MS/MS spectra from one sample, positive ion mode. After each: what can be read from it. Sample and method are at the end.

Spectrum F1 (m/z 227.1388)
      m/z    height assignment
  80.0495        88  C5H6N+
  82.0655        96  C5H8N+
  84.0434        37
  86.0602       999 C4H8NO+
  86.0966       421 C5H12N+
  87.0648        42
  87.1013        45
  96.0456        37
 108.0442        39
 110.0725        49
 114.0553       535 C5H8NO2+
 114.0922       256 C6H12NO+
 115.0559        56
 116.0713        54 C5H10NO2+
 125.0708       111 C6H9N2O+
 126.0415        30
 136.1119       251 C9H14N+
 137.1142        33
 142.0667        48
 143.0809        76 C6H11N2O2+
 153.1018        48 C8H13N2O+
 153.1371       135
 154.1231        45 C9H16NO+
 158.0259       120
 170.0693       252 C7H10N2O3+•
 181.0968        42 C9H13N2O2+
 181.1355        56
 183.0917       793
 184.0947        79
 199.1438       107 C10H19N2O2+
 200.1498        34
 210.1103        29
 212.0372       290
 213.0411        27
 225.1206        27
 227.1394       569 C11H19N2O3+ precursor
Best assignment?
Likely cyclo(L-Leu-L-4-Hyp), CC(C)CC1NC(=O)C2CC(O)CN2C1=O or a close isomer (C11H18N2O3, [M+H]+). Likely class: Carboxylic acids and derivatives. Estimated probability 0.82. RT 148 s.
Ranked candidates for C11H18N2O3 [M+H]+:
  cyclo(L-Leu-L-4-Hyp), CC(C)CC1NC(=O)C2CC(O)CN2C1=O 0.25
  CC(C)CC1NC(=O)C2C(O)CCN2C1=O 0.13
  CCC(C)C1NC(=O)C2CC(O)CN2C1=O 0.05
  none of these 0.57

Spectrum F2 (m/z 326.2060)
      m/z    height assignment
  84.0474        22
  84.0802        25
  86.0959       213 C5H12N+
  98.0597        65 C5H8NO+
 110.0719        36
 116.0704       464 C5H10NO2+
 120.0825        81
 126.0557        29
 130.0645        54  C9H8N+
 136.0414        21
 136.0763        24
 141.1037        24
 155.0836        31
 166.0859        34
 169.0942        25
 170.0682        22
 173.9768        22
 181.0962        31
 183.1507       129
 211.1423        29
 213.1235       999 C10H17N2O3+
 214.1230       134 C14H16NO+
 224.1166        30
 272.1459        42
 324.1420        27
What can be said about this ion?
[M+H]+ of C16H27N3O4; a weak lead is Ile-Pro-Pro, CCC(C)C(N)C(=O)N1CCCC1C(=O)N1CCCC1C(=O)O or something close to it. Likely class: Polypeptides. Estimated probability 0.51. RT 125 s.
Ranked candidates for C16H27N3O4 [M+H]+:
  Ile-Pro-Pro, CCC(C)C(N)C(=O)N1CCCC1C(=O)N1CCCC1C(=O)O 0.34
  Leu-Pro-Pro, CC(C)CC(N)C(=O)N1CCCC1C(=O)N1CCCC1C(=O)O 0.30
  none of these 0.36

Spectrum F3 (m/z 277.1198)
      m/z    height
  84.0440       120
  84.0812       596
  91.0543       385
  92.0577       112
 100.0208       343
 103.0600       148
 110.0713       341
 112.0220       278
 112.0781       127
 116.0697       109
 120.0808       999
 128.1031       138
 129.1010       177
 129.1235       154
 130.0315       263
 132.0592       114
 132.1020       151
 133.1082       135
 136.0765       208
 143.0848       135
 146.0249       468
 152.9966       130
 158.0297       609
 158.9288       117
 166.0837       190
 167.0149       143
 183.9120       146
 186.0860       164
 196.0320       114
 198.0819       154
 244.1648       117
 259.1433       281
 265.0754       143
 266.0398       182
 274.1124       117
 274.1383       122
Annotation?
Tentative composition C14H17N2O4+. A better scan would help confirm this. Some main peaks are unassigned, so the spectrum may be mixed. RT 128 s.

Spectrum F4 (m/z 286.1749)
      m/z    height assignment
  82.0655       114  C5H8N+
  84.0447       119 C4H6NO+
  86.0930       359
  94.9827       102
 110.0729       254
 116.0701       674 C5H10NO2+
 118.0818       117
 119.0473       150 C6H5N3+•
 120.0787       236
 127.0863       999 C6H11N2O+
 128.0716       142 C6H10NO2+
 129.1059       287
 130.1008       125
 134.0613       112
 143.1186       676 C7H15N2O+
 149.9821       104
 155.0814       755 C7H11N2O2+
 159.9526       104
 176.1105       114
 183.1510       168
 192.0408       127
 201.1265       104 C12H15N3+•
 205.1053       107
 208.1076       137 C10H14N3O2+
 212.1071       140
 217.8256       122
 225.0961       208
 226.9267       107
 228.9099       150
 229.1598       201
 230.1543       140
 231.0390       216
 231.0816       130
 234.9875       107
 257.0717       125
 280.9297       104
Annotation?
C13H24N3O4+; most likely C13H23N3O4 as [M+H]+. No structure assigned. A better scan would help confirm this. Estimated probability 0.78. RT 121 s.
Ranked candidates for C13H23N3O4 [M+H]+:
  Gly-Pro-Ile, CCC(C)C(NC(=O)C1CCCN1C(=O)CN)C(=O)O 0.18
  Gly-Pro-Leu, CC(C)CC(NC(=O)C1CCCN1C(=O)CN)C(=O)O 0.14
  none of these 0.68

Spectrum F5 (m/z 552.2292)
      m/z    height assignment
 120.0840        95
 129.0572        67
 129.0991        80
 136.0748       425 C8H10NO+
 137.0789       117
 145.1001        82
 147.0748        71
 159.0812       105 C11H11O+
 187.1088       154 C8H15N2O3+
 196.0364        67
 203.0674        76 C7H11N2O5+
 203.1032       999 C8H15N2O4+
 204.1080        84
 205.0952        93
 210.0743        76
 213.1268       131 C15H17O+
 217.1209        71
 229.1624        74
 242.1131        87 C10H16N3O4+
 244.1360       106
 258.1079       106 C10H16N3O5+
 259.0977       127
 298.1414        73
 299.1518        70
 301.1524       106
 307.1626       109
 321.1464       138 C19H19N3O2+•
 322.1775        89
 338.0817        84 C10H16N3O10+
 365.7528        84
 398.1966        76
 452.2269        67
 455.1278        71
 492.2598        70
 496.2547        80
 527.7682        80
What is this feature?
C24H34N5O10+; most likely C24H33N5O10 as [M+H]+. No structure assigned. Likely class: Polypeptides. A better scan would help confirm this. Estimated probability 0.89. RT 131 s.
Ranked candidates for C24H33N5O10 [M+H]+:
  CC(NC(=O)C(N)CC(=O)O)C(=O)NC(Cc1ccc(O)cc1)C(=O)N1CCCC1C(=O)NC(CO)C(=O)O 0.44
  none of these 0.56

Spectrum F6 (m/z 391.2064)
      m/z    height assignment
  86.0967        64 C5H12N+
  96.0456        61
  98.0971        68 C6H12N+
 110.0698        65
 112.0796        68
 114.0905        56 C6H12NO+
 116.0719       102
 120.0810        90 C8H10N+
 127.0873        60 C6H11N2O+
 129.1046       209
 136.0748        76 C8H10NO+
 141.0680        62
 150.0911       150 C9H12NO+
 152.1453        56
 164.1085       174
 165.1112        64
 180.0968        67
 195.0821        63
 196.1026        70
 196.1294        64
 198.1155       139 C13H14N2+•
 212.1300       148 C14H16N2+•
 213.1337        74
 216.1222       206 C10H18NO4+
 224.1109        56
 230.1391       999 C11H20NO4+
 231.1422       128
 243.1393        62 C16H19O2+
 244.1675       112
 248.1543        97
 263.1735        65
 307.1650       352 C16H23N2O4+
 309.1801       560 C16H25N2O4+
 339.1896        76
 355.1874       195 C17H27N2O6+
 357.1994       135
Best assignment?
C17H31N2O8+; most likely C17H30N2O8 as [M+H]+. No structure assigned. A better scan would help confirm this. Estimated probability 0.74. RT 130 s.

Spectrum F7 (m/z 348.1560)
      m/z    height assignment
  84.0450       300 C4H6NO+
  84.0828       109
  85.0389        91 C3H5N2O+
  86.0970       153 C5H12N+
 101.0716       323 C4H9N2O+
 102.0547       197 C4H8NO2+
 104.0530       275
 110.0234       108 C5H4NO2+
 116.0719       592
 118.0846        90
 129.0663       205 C5H9N2O2+
 130.0775       104 C10H10+•
 132.1005       121
 138.0493       116
 138.0878       134 C3H12N3O3+
 144.0807       147 C10H10N+
 146.0585       127
 153.0697        95  C12H9+
 155.1173        98 C8H15N2O+
 156.0797       137
 156.1044       111
 157.0978       999 C7H13N2O2+
 158.1009       220
 160.0736       101
 168.0793       194
 171.0754       235 C7H11N2O3+
 172.0617        91
 173.1275       254 C8H17N2O2+
 183.1136       158 C9H15N2O2+
 188.0717       171
 189.0884       103
 201.1239       406 C9H17N2O3+
 205.1003       473 C16H13+
 229.0966       199 C13H13N2O2+
 261.0453       132
 303.1300       116
Identity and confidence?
C17H22N3O5+; most likely C17H21N3O5 as [M+H]+. No structure assigned. A better scan would help confirm this. Estimated probability 0.71. RT 122 s.

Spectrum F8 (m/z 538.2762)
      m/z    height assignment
  84.0805        83 C5H10N+
  86.0973       146 C5H12N+
  91.0534        98   C7H7+
 105.0705        62   C8H9+
 110.0701        79
 120.0799       114 C8H10N+
 129.1019       122 C6H13N2O+
 132.0796       106
 155.0826        58
 171.0765        81 C7H11N2O3+
 183.1491       171 C10H19N2O+
 185.1644        54 C10H21N2O+
 198.0913       244 C13H12NO+
 210.0943        59
 215.1400        66 C10H19N2O3+
 228.1013       258 C14H14NO2+
 229.1066        75
 229.1536       391 C11H21N2O3+
 230.1147        59
 230.1395        70 C11H20NO4+
 246.1121       245 C14H16NO3+
 264.1238       999 C14H18NO4+
 265.1251       138
 274.1109        66
 295.1439       205 C18H19N2O2+
 296.1487        77
 325.1549       104
 343.1644       273 C19H23N2O4+
 344.1667        61
 355.1849        81 C17H27N2O6+
 427.2594        57 C25H35N2O4+
 454.2342       343 C25H32N3O5+
 455.2369       119
 484.2434        82 C26H34N3O6+
 502.2538       273 C26H36N3O7+
 503.2603        75
Which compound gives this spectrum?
Tentative composition C26H40N3O9+. Estimated probability 0.57. RT 157 s.
Ranked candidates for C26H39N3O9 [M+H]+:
  CC(C)CC(NC(=O)C1CCCN1C(=O)C(Cc1ccccc1)NCC(=O)C(O)C(O)C(O)CO)C(=O)O (in silico) 0.06
  CCC(C)C(NC(=O)C1CCCN1C(=O)C(Cc1ccccc1)NCC(=O)C(O)C(O)C(O)CO)C(=O)O (in silico) 0.06
  none of these 0.88

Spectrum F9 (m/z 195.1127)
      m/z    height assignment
  84.0409        62
  84.0767        80
  84.9337        76
  89.9011        55
  98.0597       999 C5H8NO+
 107.0484       224  C7H7O+
 108.0492        42
 108.0788        56
 109.0669       111
 110.0549        62
 112.0875        42
 114.0471        70
 118.9475        56
 120.0321        59
 120.0789       238
 124.1104        59
 134.0895        53
 135.0434       168 C8H7O2+
 136.0500        41
 142.9827        34
 143.9246        81
 150.0539        48
 154.9376        61
 155.0719        55
 156.9642        69
 159.0871        61
 166.0776        67
 168.0881        86
 169.1326        47
 175.0296        72
 176.9620        55
 195.1124       446 C10H15N2O2+ precursor
What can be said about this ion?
Tentative composition C10H15N2O2+. Estimated probability 0.85. RT 126 s.

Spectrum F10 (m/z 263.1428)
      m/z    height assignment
  84.0449        81 C4H6NO+
  84.0806        60 C5H10N+
  85.0599        36
  86.0971       999 C5H12N+
  87.1013       120
  98.9783        44
 102.0540        57 C4H8NO2+
 103.0584        45 C5H11S+
 104.0527       254 C4H10NS+
 105.0323        38
 106.0419        42
 112.0854        75
 120.9416        45
 125.0749        41
 130.0866        83 C6H12NO2+
 133.0314       161 C5H9O2S+
 138.9396        40
 139.0487       126
 150.0566       173
 151.0546        60
 154.9395        39
 157.1329        40 C8H17N2O+
 167.0837       138
 169.0840        44
 170.1407        41
 171.1038        42
 172.9424        45
 190.9887        38
 195.0744       106
 198.1259        36
 217.1394        45
 220.0825        45
 244.1668        74
 245.1633        37
 259.0273        39
 261.1276        37
Identity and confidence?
[M+H]+ of C11H22N2O3S; a weak lead is Leu-met, CSCCC(NC(=O)C(N)CC(C)C)C(=O)O or something close to it. Likely class: Carboxylic acids and derivatives. Estimated probability 0.58. RT 129 s.
Ranked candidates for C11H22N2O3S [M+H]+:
  H-Ile-Met-OH, CCC(C)C(N)C(=O)NC(CCSC)C(=O)O 0.07
  Leu-met, CSCCC(NC(=O)C(N)CC(C)C)C(=O)O 0.05
  CCCCC(N)C(=O)NC(CCSC)C(=O)O 0.03
  none of these 0.85

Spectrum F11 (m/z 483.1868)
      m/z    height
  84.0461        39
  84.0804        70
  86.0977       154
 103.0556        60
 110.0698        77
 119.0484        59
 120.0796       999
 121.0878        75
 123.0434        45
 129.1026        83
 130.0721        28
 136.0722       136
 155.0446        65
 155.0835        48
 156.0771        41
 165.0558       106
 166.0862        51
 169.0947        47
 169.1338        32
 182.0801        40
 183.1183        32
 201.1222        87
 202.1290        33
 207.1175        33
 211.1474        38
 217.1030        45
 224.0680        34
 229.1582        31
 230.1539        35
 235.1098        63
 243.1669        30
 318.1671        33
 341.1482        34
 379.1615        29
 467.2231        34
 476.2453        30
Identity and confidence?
Low-mass fragments fit 155.0446 C6H7N2O3+, 129.1026 C6H13N2O+, 84.0804 C5H10N+. No confident formula. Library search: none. RT 161 s.

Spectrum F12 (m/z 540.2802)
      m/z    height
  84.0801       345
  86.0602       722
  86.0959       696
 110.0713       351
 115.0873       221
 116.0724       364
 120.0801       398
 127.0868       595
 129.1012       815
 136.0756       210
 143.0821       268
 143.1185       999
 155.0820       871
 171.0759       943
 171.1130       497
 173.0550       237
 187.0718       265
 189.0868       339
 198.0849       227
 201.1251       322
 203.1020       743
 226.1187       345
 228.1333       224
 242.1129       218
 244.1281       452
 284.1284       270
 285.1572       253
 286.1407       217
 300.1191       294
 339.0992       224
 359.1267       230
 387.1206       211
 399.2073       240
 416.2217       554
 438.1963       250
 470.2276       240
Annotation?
Low-mass fragments fit 173.0550 C6H9N2O4+, 171.0759 C7H11N2O3+, 143.1185 C7H15N2O+, 127.0868 C6H11N2O+, 120.0801 C8H10N+, 115.0873 C5H11N2O+, 86.0959 C5H12N+, 86.0602 C4H8NO+, 84.0801 C5H10N+. Possible markers: 120.0801 (phenylalanine immonium), 86.0959 (leucine or isoleucine immonium), 84.0801 (lysine or pipecolate immonium). No confident formula. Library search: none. RT 136 s.

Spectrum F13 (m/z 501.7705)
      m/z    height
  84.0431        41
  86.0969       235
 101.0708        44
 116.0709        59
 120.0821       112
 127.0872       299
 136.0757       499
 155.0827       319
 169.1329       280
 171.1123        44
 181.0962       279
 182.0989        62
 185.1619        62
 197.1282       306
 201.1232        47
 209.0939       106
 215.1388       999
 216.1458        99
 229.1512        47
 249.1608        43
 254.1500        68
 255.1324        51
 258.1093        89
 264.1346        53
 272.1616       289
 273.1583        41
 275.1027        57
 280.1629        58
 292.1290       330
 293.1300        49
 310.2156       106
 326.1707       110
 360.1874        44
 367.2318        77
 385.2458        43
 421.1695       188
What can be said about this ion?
Low-mass fragments fit 127.0872 C6H11N2O+, 116.0709 C5H10NO2+, 86.0969 C5H12N+. Possible markers: 86.0969 (leucine or isoleucine immonium). No confident formula. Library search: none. RT 162 s.

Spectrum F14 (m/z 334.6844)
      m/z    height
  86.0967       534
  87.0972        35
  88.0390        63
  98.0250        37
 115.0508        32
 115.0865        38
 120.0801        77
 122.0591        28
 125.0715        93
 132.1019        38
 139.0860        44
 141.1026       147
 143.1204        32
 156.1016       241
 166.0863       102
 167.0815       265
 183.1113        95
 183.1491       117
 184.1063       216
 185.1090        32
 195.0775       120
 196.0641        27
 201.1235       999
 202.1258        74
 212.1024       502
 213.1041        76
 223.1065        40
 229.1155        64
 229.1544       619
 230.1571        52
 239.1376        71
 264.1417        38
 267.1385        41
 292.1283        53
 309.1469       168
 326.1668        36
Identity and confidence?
Low-mass fragments fit 125.0715 C6H9N2O+, 120.0801 C8H10N+, 88.0390 C3H6NO2+, 86.0967 C5H12N+. Possible markers: 86.0967 (leucine or isoleucine immonium). No confident formula. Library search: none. RT 156 s.

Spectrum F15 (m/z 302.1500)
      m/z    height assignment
  75.0555        22
  86.0966       842 C5H12N+
  87.0996        51
 114.0538        83
 116.0709       110 C5H10NO2+
 125.0682        26
 129.1019        32
 130.0643       206  C9H8N+
 132.0813       384 C9H10N+
 132.1010       116 C6H14NO2+
 133.0840        51
 142.0659        42 C10H8N+
 143.1180       452 C7H15N2O+
 144.0806       125 C10H10N+
 146.0618        33
 159.0917       999 C10H11N2+
 160.0769        27
 160.0945        87
 170.0606       325 C11H8NO+
 171.0754        67 C7H11N2O3+
 171.1113        46
 188.0699        99 C11H10NO2+
 189.1221        44
 205.0995        28
 285.1233        74 C16H17N2O3+
Which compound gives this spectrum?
Likely trp-pro, NC(Cc1c[nH]c2ccccc12)C(=O)N1CCCC1C(=O)O or a close isomer (C16H19N3O3, [M+H]+). Likely class: Carboxylic acids and derivatives. Estimated probability 0.77. RT 151 s.
Ranked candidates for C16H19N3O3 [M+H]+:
  trp-pro, NC(Cc1c[nH]c2ccccc12)C(=O)N1CCCC1C(=O)O 0.77
  none of these 0.23

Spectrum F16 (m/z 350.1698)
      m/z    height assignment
  84.0838        36
  86.0602        58 C4H8NO+
  86.0998        42
  87.0569        50
  91.0559        56
 102.0716        49
 105.0738        40
 110.0695       174
 113.0812        48
 116.0706       515 C5H10NO2+
 117.0748        43
 120.0806        37
 136.0749       999 C8H10NO+
 137.0795        49
 154.0828        46 C3H12N3O4+
 156.0772        43 C6H10N3O2+
 157.0980       410 C7H13N2O2+
 158.1039        37
 164.0711        35
 169.0202        40
 175.1189        46
 187.0974        36
 202.0148        40
 205.1020       220 C16H13+
 207.1100       197
 208.1120        47
 219.1096        47
 222.8285        42
 229.1514        41
 235.0582        43
 245.0641        38
 272.1782        36
 276.9660        41
 280.1359        38
 303.1924        74
 340.0608        40
What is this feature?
Tentative composition C17H24N3O5+. Estimated probability 0.68. RT 132 s.
Ranked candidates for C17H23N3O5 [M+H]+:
  Ala-Tyr-Pro, CC(N)C(=O)NC(Cc1ccc(O)cc1)C(=O)N1CCCC1C(=O)O 0.22
  Tyr-Ala-Pro, CC(NC(=O)C(N)Cc1ccc(O)cc1)C(=O)N1CCCC1C(=O)O 0.16
  none of these 0.62

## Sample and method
Source: Prevotella disiens
Instrument: maXis
Preparation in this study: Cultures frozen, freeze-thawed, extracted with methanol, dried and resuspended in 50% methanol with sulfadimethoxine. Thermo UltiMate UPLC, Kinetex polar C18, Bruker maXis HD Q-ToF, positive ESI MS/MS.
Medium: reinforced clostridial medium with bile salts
Material: bacterial culture
Extract: methanol
Strain: Prevotella disiens DNF00882
Method: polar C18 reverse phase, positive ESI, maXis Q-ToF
Time: 72 h anaerobic incubation
Dataset: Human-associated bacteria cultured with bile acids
